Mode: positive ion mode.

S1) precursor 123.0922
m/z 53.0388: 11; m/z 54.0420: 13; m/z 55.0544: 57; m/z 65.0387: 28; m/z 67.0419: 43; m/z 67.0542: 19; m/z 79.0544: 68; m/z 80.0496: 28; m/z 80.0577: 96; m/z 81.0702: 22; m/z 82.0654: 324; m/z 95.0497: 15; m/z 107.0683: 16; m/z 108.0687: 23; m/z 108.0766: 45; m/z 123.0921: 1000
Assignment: Candidate ion formulas, none certain: C7H11N2+ 0.81. If right, neutral C7H10N2, [M+H]+. If C7H11N2+: peaks explained: 82.0654 C5H8N+, 81.0702 C6H9+, 80.0496 C5H6N+, 79.0544 C6H7+, 67.0542 C5H7+, 65.0387 C5H5+, 55.0544 C4H7+. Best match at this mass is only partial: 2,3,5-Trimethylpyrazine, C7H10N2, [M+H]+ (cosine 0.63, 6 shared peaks). tR 1018 s.

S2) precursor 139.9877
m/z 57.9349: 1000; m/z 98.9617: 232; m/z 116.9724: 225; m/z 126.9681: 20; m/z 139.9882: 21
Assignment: Reads as inorganic or metal-containing ion. Estimated probability 0.80. tR 1022 s.

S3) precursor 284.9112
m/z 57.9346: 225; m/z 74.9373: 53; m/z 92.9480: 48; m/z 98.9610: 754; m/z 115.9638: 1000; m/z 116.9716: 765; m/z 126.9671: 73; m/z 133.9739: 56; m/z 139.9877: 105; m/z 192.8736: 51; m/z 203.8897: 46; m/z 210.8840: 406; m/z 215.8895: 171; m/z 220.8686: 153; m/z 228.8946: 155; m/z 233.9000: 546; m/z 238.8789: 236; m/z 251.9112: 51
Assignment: Reads as inorganic or metal-containing ion. Estimated probability 0.80. tR 1029 s.

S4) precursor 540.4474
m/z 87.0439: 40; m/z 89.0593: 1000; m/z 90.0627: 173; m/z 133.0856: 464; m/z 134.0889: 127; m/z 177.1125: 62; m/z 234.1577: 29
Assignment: Ion C28H62NO8+, likely [M+NH4]+ of C28H58O8; structure open. Class: Organooxygen compounds. Estimated probability 0.90. tR 1029 s.
Chance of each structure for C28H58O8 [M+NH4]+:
  CCCCCCCCCCCCCCOCCOCCOCCOCCOCCOCCOCCO, p=0.21
  CCCCCCCCCCCCC(C)OCCOCCOCCOCCOCCOCCOCCO (in silico), p=0.08
  not listed, p=0.71

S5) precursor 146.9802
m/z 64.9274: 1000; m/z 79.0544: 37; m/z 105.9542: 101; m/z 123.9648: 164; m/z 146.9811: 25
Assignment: Reads as inorganic or metal-containing ion. This scan alone may not settle the call. Estimated probability 0.60. tR 1031 s.

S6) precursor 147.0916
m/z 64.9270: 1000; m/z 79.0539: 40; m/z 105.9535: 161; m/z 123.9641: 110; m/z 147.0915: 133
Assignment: Best ion formula, uncertain: C9H11N2+. The call may need more than this one scan. Much of the strong signal is not assigned to this ion. tR 1031 s.

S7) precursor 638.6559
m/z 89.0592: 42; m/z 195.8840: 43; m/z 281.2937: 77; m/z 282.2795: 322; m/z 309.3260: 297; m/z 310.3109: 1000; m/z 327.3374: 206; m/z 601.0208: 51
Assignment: Candidate ion formulas, none certain: C40H84N3O2+ 0.25. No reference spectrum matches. tR 1036 s.

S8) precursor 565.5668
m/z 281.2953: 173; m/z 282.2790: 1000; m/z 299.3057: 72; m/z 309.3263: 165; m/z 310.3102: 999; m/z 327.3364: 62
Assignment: Likely N-[2-(hexadecanoylamino)ethyl]octadecanamide, CCCCCCCCCCCCCCCCCC(=O)NCCNC(=O)CCCCCCCCCCCCCCC or a close isomer (C36H72N2O2, [M+H]+). Class: Fatty Acyls. Estimated probability 0.73. tR 1038 s.
Chance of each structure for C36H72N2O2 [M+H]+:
  N-[2-(hexadecanoylamino)ethyl]octadecanamide, CCCCCCCCCCCCCCCCCC(=O)NCCNC(=O)CCCCCCCCCCCCCCC, p=0.73
  not listed, p=0.27
Annotated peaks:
  m/z 327.3364 C20H43N2O+
  m/z 310.3102 C20H40NO+
  m/z 309.3263 C20H41N2+
  m/z 299.3057 C18H39N2O+
  m/z 282.2790 C18H36NO+
  m/z 281.2953 C18H37N2+

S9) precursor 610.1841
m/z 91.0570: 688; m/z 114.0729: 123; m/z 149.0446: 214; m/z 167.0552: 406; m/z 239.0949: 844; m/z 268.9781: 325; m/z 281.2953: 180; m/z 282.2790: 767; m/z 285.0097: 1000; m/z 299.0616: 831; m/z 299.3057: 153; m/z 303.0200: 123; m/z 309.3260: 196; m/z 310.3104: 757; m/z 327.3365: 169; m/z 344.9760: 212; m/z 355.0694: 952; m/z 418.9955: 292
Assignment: Reads as siloxane background ion. Estimated probability 0.95. tR 1044 s.

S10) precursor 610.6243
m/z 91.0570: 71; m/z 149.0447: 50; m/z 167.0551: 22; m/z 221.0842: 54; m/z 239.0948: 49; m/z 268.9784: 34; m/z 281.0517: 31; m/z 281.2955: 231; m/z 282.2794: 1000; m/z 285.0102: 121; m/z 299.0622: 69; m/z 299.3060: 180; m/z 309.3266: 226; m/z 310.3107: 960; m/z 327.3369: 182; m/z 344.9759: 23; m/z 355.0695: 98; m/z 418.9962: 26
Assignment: Reads as siloxane background ion. This scan alone may not settle the call. Estimated probability 0.92. tR 1044 s.

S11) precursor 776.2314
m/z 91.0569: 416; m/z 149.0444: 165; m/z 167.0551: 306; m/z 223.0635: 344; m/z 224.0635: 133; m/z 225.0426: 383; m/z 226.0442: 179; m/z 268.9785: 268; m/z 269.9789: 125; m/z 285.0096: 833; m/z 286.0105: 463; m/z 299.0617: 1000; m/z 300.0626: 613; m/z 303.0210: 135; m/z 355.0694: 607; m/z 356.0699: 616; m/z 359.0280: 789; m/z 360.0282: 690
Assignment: Reads as siloxane background ion. Estimated probability 0.95. tR 1046 s.

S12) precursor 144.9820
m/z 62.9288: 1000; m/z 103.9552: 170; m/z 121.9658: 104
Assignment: Reads as inorganic or metal-containing ion. Estimated probability 0.80. tR 1051 s.

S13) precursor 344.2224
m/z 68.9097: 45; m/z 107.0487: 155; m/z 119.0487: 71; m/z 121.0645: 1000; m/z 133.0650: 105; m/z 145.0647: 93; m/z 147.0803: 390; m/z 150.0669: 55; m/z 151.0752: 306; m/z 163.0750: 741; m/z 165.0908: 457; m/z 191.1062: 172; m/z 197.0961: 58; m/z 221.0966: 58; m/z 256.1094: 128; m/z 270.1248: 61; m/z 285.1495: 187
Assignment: Best ion formula, uncertain: C21H30NO3+. Estimated probability 0.64. tR 1051 s.
Annotated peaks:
  m/z 285.1495 C18H21O3+ (C3H9N lost)
  m/z 256.1094 C16H16O3+•
  m/z 197.0961 C14H13O+
  m/z 191.1062 C12H15O2+
  m/z 165.0908 C10H13O2+
  m/z 163.0750 C10H11O2+
  m/z 151.0752 C9H11O2+
  m/z 147.0803 C10H11O+
  m/z 145.0647 C10H9O+
  m/z 133.0650 C9H9O+
  m/z 121.0645 C8H9O+
  m/z 119.0487 C8H7O+
  m/z 107.0487 C7H7O+

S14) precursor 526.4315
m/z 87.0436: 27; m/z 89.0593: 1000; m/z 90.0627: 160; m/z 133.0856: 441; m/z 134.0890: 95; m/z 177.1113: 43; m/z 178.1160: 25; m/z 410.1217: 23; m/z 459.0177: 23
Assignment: Ion C27H60NO8+, likely [M+NH4]+ of C27H56O8; structure open. Class: Organooxygen compounds. Estimated probability 0.89. tR 1055 s.
Chance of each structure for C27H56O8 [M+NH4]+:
  CCCCCCCCCCCCCOCCOCCOCCOCCOCCOCCOCCO, p=0.12
  CCCCCCCCCCCC(C)OCCOCCOCCOCCOCCOCCOCCO (in silico), p=0.06
  not listed, p=0.82

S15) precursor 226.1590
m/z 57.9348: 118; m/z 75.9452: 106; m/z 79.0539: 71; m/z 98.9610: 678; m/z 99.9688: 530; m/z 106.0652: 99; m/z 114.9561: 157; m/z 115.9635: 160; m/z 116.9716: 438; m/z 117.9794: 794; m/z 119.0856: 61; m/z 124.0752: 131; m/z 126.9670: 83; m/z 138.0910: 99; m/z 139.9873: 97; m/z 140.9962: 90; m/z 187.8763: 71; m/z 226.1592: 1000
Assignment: No confident formula. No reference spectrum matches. tR 1055 s.

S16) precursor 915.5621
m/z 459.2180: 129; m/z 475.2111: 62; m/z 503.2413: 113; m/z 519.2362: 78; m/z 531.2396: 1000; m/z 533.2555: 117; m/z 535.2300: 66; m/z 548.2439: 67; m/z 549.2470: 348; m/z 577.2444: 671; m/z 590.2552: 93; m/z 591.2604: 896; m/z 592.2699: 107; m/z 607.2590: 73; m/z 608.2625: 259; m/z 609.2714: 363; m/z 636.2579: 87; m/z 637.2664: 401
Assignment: Best ion formula, uncertain: C56H75N4O7+. Estimated probability 0.59. tR 1056 s.
Annotated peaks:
  m/z 637.2664 C36H37N4O7+
  m/z 609.2714 C35H37N4O6+
  m/z 608.2625 C37H38NO7+
  m/z 592.2699 C37H38NO6+
  m/z 591.2604 C35H35N4O5+
  m/z 590.2552 C37H36NO6+
  m/z 577.2444 C34H33N4O5+
  m/z 549.2470 C33H33N4O4+
  m/z 548.2439 C35H34NO5+
  m/z 533.2555 C33H33N4O3+

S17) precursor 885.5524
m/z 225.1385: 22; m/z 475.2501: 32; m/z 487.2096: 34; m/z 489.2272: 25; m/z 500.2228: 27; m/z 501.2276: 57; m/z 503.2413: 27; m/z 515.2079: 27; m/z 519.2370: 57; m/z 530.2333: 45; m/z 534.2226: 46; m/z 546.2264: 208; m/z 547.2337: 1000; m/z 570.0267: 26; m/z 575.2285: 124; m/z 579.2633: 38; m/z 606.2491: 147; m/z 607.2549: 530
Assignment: Tentatively Pheophytin-b, C=Cc1c(C)c2cc3nc(c4c5[nH]c(cc6nc(cc1[nH]2)C(C=O)=C6CC)c(C)c5C(=O)C4C(=O)OC)C(CCC(=O)OCC=C(C)CCCC(C)CCCC(C)CCCC(C)C)C3C or a related isomer (C55H72N4O6, [M+H]+). Class: Tetrapyrroles and derivatives. Estimated probability 0.51. tR 1057 s.
Chance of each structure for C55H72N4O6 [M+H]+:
  Pheophytin-b, C=Cc1c(C)c2cc3nc(c4c5[nH]c(cc6nc(cc1[nH]2)C(C=O)=C6CC)c(C)c5C(=O)C4C(=O)OC)C(CCC(=O)OCC=C(C)CCCC(C)CCCC(C)CCCC(C)C)C3C, p=0.38
  not listed, p=0.62
Annotated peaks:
  m/z 607.2549 C35H35N4O6+
  m/z 606.2491 C35H34N4O6+•
  m/z 575.2285 C34H31N4O5+
  m/z 547.2337 C33H31N4O4+
  m/z 546.2264 C35H32NO5+
  m/z 534.2226 C34H32NO5+
  m/z 530.2333 C35H32NO4+
  m/z 519.2370 C32H31N4O3+

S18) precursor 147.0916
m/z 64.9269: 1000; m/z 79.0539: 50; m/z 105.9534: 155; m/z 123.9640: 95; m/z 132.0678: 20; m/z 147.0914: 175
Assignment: Best ion formula, uncertain: C9H11N2+. The call may need more than this one scan. Much of the strong signal is not assigned to this ion. tR 1059 s.

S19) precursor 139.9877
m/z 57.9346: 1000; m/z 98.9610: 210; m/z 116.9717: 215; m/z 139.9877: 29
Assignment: Reads as inorganic or metal-containing ion. Estimated probability 0.80. tR 1060 s.

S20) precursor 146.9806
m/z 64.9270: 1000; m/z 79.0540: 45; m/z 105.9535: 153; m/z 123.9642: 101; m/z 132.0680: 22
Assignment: Reads as inorganic or metal-containing ion. This scan alone may not settle the call. Estimated probability 0.68. tR 1066 s.

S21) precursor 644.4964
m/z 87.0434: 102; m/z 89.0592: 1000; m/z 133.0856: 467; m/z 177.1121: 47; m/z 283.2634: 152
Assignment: Tentatively CCCCCCCCCCCCOCCOCCOCCOCCOCCOCCOCCOCCOCCOCCO or a related isomer (C32H66O11, [M+NH4]+). Class: Organooxygen compounds. Estimated probability 0.51. tR 1067 s.
Chance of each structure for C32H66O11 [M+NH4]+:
  CCCCCCCCCCCCOCCOCCOCCOCCOCCOCCOCCOCCOCCOCCO, p=0.38
  not listed, p=0.62
Annotated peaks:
  m/z 283.2634 C18H35O2+
  m/z 177.1121 C8H17O4+
  m/z 133.0856 C6H13O3+
  m/z 89.0592 C4H9O2+
  m/z 87.0434 C4H7O2+

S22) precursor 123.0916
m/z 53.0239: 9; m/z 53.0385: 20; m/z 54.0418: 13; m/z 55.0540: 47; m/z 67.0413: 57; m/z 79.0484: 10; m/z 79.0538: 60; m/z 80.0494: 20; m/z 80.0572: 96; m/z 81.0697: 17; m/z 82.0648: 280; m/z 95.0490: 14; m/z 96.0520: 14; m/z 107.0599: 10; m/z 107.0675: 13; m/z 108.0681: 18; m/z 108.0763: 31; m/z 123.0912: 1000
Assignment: No confident formula. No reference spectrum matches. tR 1070 s.

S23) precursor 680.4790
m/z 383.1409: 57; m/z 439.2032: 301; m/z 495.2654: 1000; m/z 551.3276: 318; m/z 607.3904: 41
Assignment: [M+NH4]+ of C42H63O4P, probably Tris(2,4-di-tert-butylphenyl)phosphate, CC(C)(C)c1ccc(OP(=O)(Oc2ccc(C(C)(C)C)cc2C(C)(C)C)Oc2ccc(C(C)(C)C)cc2C(C)(C)C)c(C(C)(C)C)c1. Class: Organic phosphoric acids and derivatives. Estimated probability 0.82. tR 1075 s.
Chance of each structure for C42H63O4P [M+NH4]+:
  Tris(2,4-di-tert-butylphenyl)phosphate, CC(C)(C)c1ccc(OP(=O)(Oc2ccc(C(C)(C)C)cc2C(C)(C)C)Oc2ccc(C(C)(C)C)cc2C(C)(C)C)c(C(C)(C)C)c1, p=0.82
  not listed, p=0.18
Annotated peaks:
  m/z 607.3904 C38H56O4P+ (C4H11N lost)
  m/z 551.3276 C34H48O4P+
  m/z 495.2654 C30H40O4P+
  m/z 439.2032 C26H32O4P+
  m/z 383.1409 C22H24O4P+

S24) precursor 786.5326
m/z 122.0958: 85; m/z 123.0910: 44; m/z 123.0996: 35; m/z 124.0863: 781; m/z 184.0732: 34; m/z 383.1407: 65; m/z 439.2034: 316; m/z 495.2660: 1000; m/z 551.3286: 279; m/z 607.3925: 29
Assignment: No confident formula. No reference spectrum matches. tR 1075 s.

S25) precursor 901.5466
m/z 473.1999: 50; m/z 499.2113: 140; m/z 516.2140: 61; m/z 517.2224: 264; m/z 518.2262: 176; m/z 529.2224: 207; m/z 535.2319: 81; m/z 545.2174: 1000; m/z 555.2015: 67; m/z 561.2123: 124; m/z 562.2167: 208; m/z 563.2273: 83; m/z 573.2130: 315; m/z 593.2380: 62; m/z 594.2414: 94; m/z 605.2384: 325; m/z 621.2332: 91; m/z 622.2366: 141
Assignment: Ion C55H73N4O7+, likely [M+H]+ of C55H72N4O7; structure open. Class: Tetrapyrroles and derivatives. Estimated probability 0.83. tR 1087 s.
Chance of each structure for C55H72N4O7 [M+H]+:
  C=Cc1c(C)c2cc3nc(c4c5[nH]c(cc6nc(cc1[nH]2)C(C=O)=C6CC)c(C)c5C(=O)C4(O)C(=O)OC)C(CCC(=O)OCC=C(C)CCCC(C)CCCC(C)CCCC(C)C)C3C, p=0.30
  not listed, p=0.70
Annotated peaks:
  m/z 622.2366 C35H34N4O7+•
  m/z 621.2332 C35H33N4O7+
  m/z 605.2384 C35H33N4O6+
  m/z 593.2380 C34H33N4O6+
  m/z 573.2130 C34H29N4O5+
  m/z 563.2273 C33H31N4O5+
  m/z 562.2167 C33H30N4O5+•
  m/z 561.2123 C33H29N4O5+
  m/z 545.2174 C33H29N4O4+
  m/z 535.2319 C32H31N4O4+
  m/z 518.2262 C29H32N3O6+

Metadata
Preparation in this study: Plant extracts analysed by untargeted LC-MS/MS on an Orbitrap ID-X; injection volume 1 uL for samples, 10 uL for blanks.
Study design: Test dataset for a metabolomics workshop on feature-based molecular networking. Extracts of three Piper species were analysed by untargeted LC-MS/MS with blanks and system suitability runs.
This injection: run type: standard; method: Orbitrap ID-X, LC-MS/MS
Dataset: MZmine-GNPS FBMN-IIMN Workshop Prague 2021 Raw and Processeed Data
